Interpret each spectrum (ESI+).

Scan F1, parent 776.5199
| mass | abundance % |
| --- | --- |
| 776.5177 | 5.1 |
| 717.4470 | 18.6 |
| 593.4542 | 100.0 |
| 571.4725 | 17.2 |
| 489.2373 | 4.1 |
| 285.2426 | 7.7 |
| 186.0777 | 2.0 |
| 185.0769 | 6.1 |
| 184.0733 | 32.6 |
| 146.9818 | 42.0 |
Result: Tentatively the lipid PC 34:4 (C42H76NO8P, [M+Na]+). Eluted at 988 s.
Peak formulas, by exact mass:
- 146.9818 C2H5NaO4P+
- 285.2426 C17H33O3+
- 489.2373 C25H39NaO6P+
- 571.4725 C37H63O4+
- 717.4470 C39H67NaO8P+ loss of C3H9N
- 776.5177 precursor

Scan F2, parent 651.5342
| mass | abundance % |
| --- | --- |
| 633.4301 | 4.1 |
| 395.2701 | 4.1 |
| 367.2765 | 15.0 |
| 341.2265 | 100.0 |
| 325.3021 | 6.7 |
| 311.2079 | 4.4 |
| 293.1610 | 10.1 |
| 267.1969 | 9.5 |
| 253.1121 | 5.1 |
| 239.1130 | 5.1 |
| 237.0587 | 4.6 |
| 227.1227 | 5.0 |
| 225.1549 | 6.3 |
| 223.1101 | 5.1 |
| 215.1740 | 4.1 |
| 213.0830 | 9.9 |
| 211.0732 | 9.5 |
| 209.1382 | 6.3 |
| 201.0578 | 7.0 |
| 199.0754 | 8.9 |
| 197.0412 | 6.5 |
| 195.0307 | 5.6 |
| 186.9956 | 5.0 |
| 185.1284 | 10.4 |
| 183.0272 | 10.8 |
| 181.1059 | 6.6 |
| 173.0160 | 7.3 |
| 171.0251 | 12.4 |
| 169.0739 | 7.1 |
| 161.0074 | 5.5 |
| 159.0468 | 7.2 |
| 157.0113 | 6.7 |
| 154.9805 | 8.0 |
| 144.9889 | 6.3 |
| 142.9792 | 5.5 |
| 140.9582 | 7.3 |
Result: Likely formula C43H72O5 ([M+H-H2O]+, ion C43H71O4+). Class: Glycerolipids. This scan alone may not settle the call. Eluted at 993 s.
Peak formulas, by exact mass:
- 199.0754 C13H11O2+
- 341.2265 C26H29+

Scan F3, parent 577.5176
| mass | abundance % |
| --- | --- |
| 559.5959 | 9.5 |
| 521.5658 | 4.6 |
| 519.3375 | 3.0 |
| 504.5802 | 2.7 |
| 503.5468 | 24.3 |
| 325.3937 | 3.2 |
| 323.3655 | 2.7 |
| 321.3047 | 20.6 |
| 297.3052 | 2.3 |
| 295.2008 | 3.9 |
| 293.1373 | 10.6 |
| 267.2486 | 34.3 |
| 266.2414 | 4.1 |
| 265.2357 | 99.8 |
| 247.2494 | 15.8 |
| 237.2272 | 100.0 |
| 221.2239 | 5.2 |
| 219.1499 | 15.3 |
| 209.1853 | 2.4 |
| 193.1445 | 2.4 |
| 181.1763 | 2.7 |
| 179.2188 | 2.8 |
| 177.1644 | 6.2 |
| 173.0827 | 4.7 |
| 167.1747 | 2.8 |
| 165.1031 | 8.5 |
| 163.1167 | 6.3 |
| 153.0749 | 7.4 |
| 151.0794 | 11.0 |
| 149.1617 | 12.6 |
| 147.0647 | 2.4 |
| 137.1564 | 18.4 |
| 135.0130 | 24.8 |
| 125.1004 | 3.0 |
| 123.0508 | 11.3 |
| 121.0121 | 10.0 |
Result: Ion formula C37H69O4+; adduct and structure open. This scan alone may not settle the call. Some main peaks are unassigned, so the spectrum may be mixed. Eluted at 1009 s.

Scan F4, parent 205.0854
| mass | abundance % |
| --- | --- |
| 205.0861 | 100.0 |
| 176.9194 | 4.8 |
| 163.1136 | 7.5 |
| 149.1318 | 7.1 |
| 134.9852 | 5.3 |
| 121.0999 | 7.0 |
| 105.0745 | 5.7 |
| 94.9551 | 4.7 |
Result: Ion formula probably C12H13O3+. This scan alone may not settle the call. Eluted at 1010 s.

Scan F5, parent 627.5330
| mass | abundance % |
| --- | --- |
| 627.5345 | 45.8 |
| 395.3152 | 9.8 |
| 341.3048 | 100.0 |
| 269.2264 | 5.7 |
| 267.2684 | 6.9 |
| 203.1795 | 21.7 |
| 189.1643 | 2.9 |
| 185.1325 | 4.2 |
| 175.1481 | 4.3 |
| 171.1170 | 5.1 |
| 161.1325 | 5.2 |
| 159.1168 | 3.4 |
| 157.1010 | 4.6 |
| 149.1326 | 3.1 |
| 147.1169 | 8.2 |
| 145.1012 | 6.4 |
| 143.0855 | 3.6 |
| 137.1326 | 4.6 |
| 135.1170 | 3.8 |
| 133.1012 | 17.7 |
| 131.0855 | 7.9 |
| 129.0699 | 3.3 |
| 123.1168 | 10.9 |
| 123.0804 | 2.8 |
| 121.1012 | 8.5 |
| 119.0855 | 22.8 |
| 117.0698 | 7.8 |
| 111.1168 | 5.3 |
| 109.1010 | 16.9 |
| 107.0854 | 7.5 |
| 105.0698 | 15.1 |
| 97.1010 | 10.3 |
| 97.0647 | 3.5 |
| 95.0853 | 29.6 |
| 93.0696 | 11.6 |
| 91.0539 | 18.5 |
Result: Ion formula probably C41H71O4+. Eluted at 1013 s.
Peak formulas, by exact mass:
- 91.0539 C7H7+
- 93.0696 C7H9+
- 95.0853 C7H11+
- 97.1010 C7H13+
- 105.0698 C8H9+
- 107.0854 C8H11+
- 109.1010 C8H13+
- 111.1168 C8H15+
- 117.0698 C9H9+
- 119.0855 C9H11+
- 121.1012 C9H13+
- 123.1168 C9H15+
- 131.0855 C10H11+
- 133.1012 C10H13+
- 137.1326 C10H17+
- 145.1012 C11H13+
- 147.1169 C11H15+
- 157.1010 C12H13+
- 161.1325 C12H17+
- 171.1170 C13H15+
- 175.1481 C13H19+
- 185.1325 C14H17+
- 203.1795 C15H23+
- 267.2684 C18H35O+
- 269.2264 C20H29+
- 341.3048 C21H41O3+
- 395.3152 C24H43O4+
- 627.5345 precursor

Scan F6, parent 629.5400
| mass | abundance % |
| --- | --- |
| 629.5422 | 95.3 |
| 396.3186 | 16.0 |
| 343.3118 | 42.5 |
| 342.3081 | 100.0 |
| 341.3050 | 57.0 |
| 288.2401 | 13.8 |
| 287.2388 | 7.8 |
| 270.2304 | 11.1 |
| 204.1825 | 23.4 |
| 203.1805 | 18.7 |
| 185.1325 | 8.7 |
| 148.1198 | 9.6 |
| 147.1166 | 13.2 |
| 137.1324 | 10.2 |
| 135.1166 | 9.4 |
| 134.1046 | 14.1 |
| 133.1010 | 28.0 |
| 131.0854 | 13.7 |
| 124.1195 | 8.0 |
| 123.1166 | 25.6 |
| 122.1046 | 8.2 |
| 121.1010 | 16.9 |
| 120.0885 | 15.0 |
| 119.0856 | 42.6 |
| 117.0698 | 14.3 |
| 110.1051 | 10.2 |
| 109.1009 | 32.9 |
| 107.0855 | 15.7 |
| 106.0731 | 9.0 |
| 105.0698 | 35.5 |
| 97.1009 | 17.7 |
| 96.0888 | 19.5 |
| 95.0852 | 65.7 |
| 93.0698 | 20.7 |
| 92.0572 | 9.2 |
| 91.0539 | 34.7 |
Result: Ion formula probably C41H71O4+. The selected precursor is its M+2 isotope peak. Eluted at 1020 s.

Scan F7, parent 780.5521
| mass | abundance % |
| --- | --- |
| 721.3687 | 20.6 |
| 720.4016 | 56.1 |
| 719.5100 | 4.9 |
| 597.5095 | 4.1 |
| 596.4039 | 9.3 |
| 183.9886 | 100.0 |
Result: Ion formula probably C44H79NO8P+. This scan alone may not settle the call. Eluted at 1022 s.

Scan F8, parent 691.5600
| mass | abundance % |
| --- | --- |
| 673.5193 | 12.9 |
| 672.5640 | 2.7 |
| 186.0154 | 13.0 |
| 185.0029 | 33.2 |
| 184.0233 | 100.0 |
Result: Likely inorganic or metal-containing ion. This scan alone may not settle the call. Eluted at 1025 s.

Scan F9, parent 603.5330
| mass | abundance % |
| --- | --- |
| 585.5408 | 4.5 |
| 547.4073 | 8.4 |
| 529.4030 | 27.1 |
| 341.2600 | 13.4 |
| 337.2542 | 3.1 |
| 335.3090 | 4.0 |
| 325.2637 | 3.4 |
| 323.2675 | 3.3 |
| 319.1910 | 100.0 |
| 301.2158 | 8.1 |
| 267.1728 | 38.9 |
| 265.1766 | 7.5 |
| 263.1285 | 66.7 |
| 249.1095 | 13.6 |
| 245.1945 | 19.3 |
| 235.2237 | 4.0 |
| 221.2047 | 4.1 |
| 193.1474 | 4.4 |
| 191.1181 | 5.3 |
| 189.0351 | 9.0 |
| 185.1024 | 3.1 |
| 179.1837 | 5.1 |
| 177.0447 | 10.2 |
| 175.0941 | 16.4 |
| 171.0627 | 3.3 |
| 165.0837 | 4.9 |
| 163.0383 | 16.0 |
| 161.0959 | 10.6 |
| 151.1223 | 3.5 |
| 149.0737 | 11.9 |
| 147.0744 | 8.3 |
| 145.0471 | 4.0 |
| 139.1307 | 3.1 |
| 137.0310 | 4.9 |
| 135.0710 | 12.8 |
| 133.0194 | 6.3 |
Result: Ion formula probably C39H71O4+. This scan alone may not settle the call. Eluted at 1038 s.

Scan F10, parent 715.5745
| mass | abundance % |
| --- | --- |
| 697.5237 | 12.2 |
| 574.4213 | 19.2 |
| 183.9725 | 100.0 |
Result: Ion formula probably C40H80N2O6P+. This scan alone may not settle the call. Some main peaks are unassigned, so the spectrum may be mixed. Eluted at 1049 s.

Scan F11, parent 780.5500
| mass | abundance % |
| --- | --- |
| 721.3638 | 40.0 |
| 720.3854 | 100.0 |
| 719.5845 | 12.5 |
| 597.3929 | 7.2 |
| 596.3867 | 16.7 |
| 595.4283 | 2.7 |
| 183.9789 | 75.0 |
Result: Ion formula C44H79NO8P+; adduct and structure open. This scan alone may not settle the call. Some main peaks are unassigned, so the spectrum may be mixed. Eluted at 1060 s.

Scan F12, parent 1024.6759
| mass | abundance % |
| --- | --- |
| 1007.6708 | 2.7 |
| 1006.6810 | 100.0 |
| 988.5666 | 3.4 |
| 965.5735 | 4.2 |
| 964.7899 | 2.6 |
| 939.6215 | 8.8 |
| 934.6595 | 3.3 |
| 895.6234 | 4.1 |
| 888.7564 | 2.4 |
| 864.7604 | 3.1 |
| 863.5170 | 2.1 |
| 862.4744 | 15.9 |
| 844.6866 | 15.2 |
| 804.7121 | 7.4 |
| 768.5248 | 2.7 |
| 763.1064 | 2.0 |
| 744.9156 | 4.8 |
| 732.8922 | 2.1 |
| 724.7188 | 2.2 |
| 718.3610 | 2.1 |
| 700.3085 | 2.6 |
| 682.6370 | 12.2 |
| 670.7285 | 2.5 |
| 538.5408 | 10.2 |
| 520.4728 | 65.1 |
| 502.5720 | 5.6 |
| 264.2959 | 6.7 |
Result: Ion formula probably C52H98NO18+. Some main peaks are unassigned, so the spectrum may be mixed. Eluted at 1061 s.

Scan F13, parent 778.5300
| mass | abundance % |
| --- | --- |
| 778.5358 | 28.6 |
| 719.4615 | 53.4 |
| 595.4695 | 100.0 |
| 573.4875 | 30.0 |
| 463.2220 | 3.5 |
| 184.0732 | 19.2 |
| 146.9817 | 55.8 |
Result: Ion formula probably C42H78NNaO8P+. Eluted at 1063 s.
Peak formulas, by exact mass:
- 146.9817 C2H5NaO4P+
- 719.4615 C39H69NaO8P+ loss of C3H9N
- 778.5358 precursor

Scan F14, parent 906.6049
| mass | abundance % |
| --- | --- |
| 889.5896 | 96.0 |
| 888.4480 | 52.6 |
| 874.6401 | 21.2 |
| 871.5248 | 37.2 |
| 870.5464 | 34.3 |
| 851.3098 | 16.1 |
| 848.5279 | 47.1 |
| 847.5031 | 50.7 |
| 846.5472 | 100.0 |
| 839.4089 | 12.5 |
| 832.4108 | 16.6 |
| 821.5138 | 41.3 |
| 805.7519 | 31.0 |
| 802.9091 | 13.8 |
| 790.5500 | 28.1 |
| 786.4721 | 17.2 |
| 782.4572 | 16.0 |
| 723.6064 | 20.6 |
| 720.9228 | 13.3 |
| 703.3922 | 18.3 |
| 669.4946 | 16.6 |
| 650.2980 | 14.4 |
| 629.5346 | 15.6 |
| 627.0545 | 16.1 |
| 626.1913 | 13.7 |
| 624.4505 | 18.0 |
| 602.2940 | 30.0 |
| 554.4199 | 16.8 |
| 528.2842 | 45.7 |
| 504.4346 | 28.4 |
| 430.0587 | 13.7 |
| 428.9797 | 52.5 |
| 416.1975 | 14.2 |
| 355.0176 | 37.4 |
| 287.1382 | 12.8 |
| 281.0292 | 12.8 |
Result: Ion formula probably C47H89NO13P+. This ion alone may not settle the call. Eluted at 1066 s.

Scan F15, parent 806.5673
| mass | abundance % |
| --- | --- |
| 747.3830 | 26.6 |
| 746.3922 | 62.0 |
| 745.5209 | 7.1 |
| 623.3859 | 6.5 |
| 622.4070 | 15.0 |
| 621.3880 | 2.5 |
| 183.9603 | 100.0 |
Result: Ion formula probably C46H81NO8P+. This scan alone may not settle the call. Some main peaks are unassigned, so the spectrum may be mixed. Eluted at 1076 s.

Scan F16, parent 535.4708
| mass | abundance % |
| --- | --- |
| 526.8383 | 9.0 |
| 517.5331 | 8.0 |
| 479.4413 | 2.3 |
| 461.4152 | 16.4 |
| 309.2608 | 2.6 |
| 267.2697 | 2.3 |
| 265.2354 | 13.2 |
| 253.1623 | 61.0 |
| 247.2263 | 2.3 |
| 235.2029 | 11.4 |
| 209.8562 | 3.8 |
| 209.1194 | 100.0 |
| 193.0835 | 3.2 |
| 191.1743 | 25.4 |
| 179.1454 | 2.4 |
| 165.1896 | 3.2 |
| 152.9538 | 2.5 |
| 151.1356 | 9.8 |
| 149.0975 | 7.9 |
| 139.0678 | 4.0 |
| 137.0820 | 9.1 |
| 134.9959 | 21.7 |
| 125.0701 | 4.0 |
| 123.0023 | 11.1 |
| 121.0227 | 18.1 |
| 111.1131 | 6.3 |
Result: Ion formula probably C34H63O4+. This scan alone may not settle the call. Some main peaks are unassigned, so the spectrum may be mixed. Eluted at 1077 s.

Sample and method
Organism: Homo sapiens
Instrument: LTQ Velos ETD
Method: LC-MS/MS lipidomics, positive mode
Clinical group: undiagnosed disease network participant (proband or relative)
Material: blood plasma
Project: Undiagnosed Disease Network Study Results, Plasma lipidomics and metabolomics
